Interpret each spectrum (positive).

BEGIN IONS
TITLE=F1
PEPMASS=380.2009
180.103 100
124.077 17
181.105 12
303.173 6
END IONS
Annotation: Formula candidates: C19H30N3O3S+ (score 0.43, explains 90%). By mass alone: 124.077 C7H10NO+. tR 3.7 min.

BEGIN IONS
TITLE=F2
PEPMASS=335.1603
285.124 100 C16H17N2O3+
257.129 88 C15H17N2O2+
207.032 72
189.022 69
243.113 44 C14H15N2O2+
166.087 35 C9H12NO2+
225.044 31
215.082 20 C12H11N2O2+
229.095 19 C10H15NO5+•
229.134 16 C14H17N2O+
228.093 16
100.076 15 C5H10NO+
212.107 15 C14H14NO+
120.083 14
124.077 13 C7H10NO+
258.131 13
148.075 12 C9H10NO+
286.124 11
244.113 9
255.115 8 C15H15N2O2+
242.107 7
215.119 7 C13H15N2O+
214.125 7
301.120 7 C16H17N2O4+
126.024 7
240.104 7 C15H14NO2+
207.114 6 C11H15N2O2+
241.094 6
150.063 6
172.110 6
180.101 5
214.071 5 C9H12NO5+
268.100 5
239.114 5
199.030 5
149.087 5
END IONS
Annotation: C17H23N2O5+; most likely C17H22N2O5 as [M+H]+. No structure assigned. A better scan would help confirm this. Estimated probability 0.88. tR 4.1 min.

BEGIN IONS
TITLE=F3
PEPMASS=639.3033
345.145 100 C18H21N2O5+
346.149 20
470.229 12 C25H32N3O6+
280.119 10 C14H18NO5+
639.297 6
273.130 5 C8H21N2O8+
623.302 5
498.224 5 C26H32N3O7+
347.151 4
177.108 4
219.112 4
END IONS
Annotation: C33H43N4O9+; most likely C33H42N4O9 as [M+H]+. No structure assigned. Estimated probability 0.74. tR 4.2 min.

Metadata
Organism: Acinonyx jubatus
Acquired on: maXis
Material: feces
Time: day 2 of diet change
Health: healthy
Study: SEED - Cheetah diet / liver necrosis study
Tags: cheetah, liver, diet, food, fecal
Accession: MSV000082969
